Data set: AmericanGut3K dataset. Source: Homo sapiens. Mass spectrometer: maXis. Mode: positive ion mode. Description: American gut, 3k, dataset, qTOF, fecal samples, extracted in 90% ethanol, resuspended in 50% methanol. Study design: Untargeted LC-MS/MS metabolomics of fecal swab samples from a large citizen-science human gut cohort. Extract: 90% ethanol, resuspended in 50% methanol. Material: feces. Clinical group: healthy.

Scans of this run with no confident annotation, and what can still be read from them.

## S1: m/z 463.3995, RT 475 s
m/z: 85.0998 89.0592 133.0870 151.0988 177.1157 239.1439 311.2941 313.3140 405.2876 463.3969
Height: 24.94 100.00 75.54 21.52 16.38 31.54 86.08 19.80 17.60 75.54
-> Ion formula C26H55O6+; adduct and structure open. A better scan would help confirm this.

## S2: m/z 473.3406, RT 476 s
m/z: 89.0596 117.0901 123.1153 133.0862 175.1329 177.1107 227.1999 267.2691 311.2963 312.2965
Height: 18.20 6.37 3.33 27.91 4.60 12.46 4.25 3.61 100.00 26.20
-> Best ion formula, uncertain: C28H45N2O4+. A better scan would help confirm this.

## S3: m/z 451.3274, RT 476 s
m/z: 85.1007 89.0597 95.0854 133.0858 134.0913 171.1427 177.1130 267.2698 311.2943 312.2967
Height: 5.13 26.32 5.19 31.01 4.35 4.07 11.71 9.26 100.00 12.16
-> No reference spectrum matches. Ranked ion formulas (unconfirmed): C23H47O8+ 0.47. Low-mass fragments fit 95.0854 C7H11+, 89.0597 C4H9O2+, 85.1007 C6H13+.

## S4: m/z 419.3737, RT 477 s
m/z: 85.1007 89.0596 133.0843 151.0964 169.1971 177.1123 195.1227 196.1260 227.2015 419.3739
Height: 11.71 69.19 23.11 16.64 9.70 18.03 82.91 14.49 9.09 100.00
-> C24H51O5+; most likely C24H50O5 as [M+H]+. No structure assigned. A better scan would help confirm this. Confidence 0.85.
Chance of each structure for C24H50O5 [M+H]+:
- 2-[2-[2-(2-hexadecoxyethoxy)ethoxy]ethoxy]ethanol, CCCCCCCCCCCCCCCCOCCOCCOCCOCCO: 0.31
- 1-[2-[2-[2-(2-hexoxyethoxy)ethoxy]ethoxy]ethoxy]decane, CCCCCCCCCCOCCOCCOCCOCCOCCCCCC: 0.03
- 1-[2-[2-[2-(2-octoxyethoxy)ethoxy]ethoxy]ethoxy]octane, CCCCCCCCOCCOCCOCCOCCOCCCCCCCC: 0.03
- other: 0.63
Peak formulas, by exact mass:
- 85.1007: C6H13+
- 151.0964: C6H15O4+
- 195.1227: C8H19O5+
- 227.2015: C14H27O2+ loss of C10H24O3
- 419.3739: C24H51O5+ precursor

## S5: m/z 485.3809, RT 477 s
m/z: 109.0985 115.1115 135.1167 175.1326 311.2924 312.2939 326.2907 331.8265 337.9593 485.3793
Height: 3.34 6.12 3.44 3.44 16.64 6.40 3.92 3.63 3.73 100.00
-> Best ion formula, uncertain: C28H53O6+. A better scan would help confirm this.

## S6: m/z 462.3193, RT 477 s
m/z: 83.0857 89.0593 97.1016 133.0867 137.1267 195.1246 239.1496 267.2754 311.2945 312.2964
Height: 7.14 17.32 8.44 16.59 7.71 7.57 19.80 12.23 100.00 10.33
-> Best ion formula, uncertain: C27H44NO5+. A better scan would help confirm this. Confidence 0.81.
Chance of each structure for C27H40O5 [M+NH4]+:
- CC1CCC2(OC1)OC1CC3C4CCC5CC(O)CCC5(C)C4C(=O)C(=O)C3(C)C1C2C: 0.10
- CC1COC2(OC3CC4C5CCC6CC(O)CCC6(C)C5CC(=O)C4(C)C3C2C)C(=O)C1: 0.07
- Nummularogenin, CC1CCC2(OC1)OC1CC3C4CCC5CC(O)C(=O)CC5(C)C4CC(=O)C3(C)C1C2C: 0.06
- other: 0.77
Peak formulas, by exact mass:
- 83.0857: C6H11+
- 97.1016: C7H13+
- 239.1496: C13H21NO3+•
- 311.2945: C20H39O2+ loss of C7H5NO3

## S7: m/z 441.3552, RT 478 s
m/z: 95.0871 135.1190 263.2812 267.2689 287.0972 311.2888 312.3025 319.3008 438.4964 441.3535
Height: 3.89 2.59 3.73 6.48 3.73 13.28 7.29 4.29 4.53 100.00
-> Best ion formula, uncertain: C26H49O5+. A better scan would help confirm this.

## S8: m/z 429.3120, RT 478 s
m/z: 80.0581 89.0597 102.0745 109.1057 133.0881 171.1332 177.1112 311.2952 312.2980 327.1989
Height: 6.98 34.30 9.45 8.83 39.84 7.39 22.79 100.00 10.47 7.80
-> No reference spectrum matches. No formula scored well. Low-mass fragments fit 89.0597 C4H9O2+.
